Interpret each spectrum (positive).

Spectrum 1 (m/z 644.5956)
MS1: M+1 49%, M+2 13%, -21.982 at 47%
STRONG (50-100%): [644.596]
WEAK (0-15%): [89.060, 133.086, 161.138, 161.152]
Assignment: Ion formula probably C40H79NNaO3+. Eluted at 779 s. CE 25.

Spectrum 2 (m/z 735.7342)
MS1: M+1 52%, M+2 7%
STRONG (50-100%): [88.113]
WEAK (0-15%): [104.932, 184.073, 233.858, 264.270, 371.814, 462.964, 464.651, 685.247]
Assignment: Tentative formulas, best first: C47H95N2O3+, score 0.50. If right, neutral C47H94N2O3, [M+H]+. Under C47H95N2O3+: main product ions: 264.270 C18H34N+, 88.113 C5H14N+. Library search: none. Eluted at 778 s. CE 25.

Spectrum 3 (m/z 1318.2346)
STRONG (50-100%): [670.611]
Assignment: Ion formula probably C84H162N2NaO6+. This ion alone may not settle the call. Much of the strong signal is not assigned to this ion. Eluted at 780 s. CE 25.

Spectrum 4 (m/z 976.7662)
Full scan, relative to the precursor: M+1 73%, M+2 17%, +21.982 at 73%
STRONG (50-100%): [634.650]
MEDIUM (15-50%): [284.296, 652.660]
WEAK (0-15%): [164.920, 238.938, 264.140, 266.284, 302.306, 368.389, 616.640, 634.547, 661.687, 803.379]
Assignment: Ion formula C54H106NO13+; adduct and structure open. Eluted at 780 s. CE 25.

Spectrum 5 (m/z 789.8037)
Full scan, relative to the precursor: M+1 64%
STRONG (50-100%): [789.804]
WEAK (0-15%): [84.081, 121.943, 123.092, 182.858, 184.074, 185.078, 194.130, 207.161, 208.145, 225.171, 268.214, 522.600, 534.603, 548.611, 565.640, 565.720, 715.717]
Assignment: Small ions: 123.092 C7H11N2+, 84.081 C5H10N+. Formula: undetermined. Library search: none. Eluted at 780 s. CE 25.

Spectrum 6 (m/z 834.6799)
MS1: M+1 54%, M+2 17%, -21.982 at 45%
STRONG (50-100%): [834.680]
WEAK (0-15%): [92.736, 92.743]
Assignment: Ion formula C48H93NNaO8+; adduct and structure open. This ion alone may not settle the call. Eluted at 779 s. CE 25.

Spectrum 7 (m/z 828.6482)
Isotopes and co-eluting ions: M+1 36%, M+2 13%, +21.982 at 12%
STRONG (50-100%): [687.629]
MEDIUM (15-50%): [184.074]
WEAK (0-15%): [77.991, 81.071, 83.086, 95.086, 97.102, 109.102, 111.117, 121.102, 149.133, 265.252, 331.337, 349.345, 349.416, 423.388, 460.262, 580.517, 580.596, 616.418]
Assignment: Ion formula C47H91NO8P+; adduct and structure open. Eluted at 780 s. CE 25.

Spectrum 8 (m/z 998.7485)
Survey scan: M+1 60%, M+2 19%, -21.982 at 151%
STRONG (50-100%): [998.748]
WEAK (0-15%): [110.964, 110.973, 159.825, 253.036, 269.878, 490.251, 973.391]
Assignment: Ion formula C54H105NNaO13+; adduct and structure open. This ion alone may not settle the call. Eluted at 778 s. CE 25.

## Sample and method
Sample origin: Homo sapiens
Instrument: Thermo Q Exactive Orbitrap
Sample metadata: blank or medium control
Run details: material: renal cancer cells; genotype: control shRNA (shNC); method: positive ion mode; strain: RCC4; medium: DMEM with 10% fetal bovine serum; extract: methanol-chloroform lipid extraction
Study: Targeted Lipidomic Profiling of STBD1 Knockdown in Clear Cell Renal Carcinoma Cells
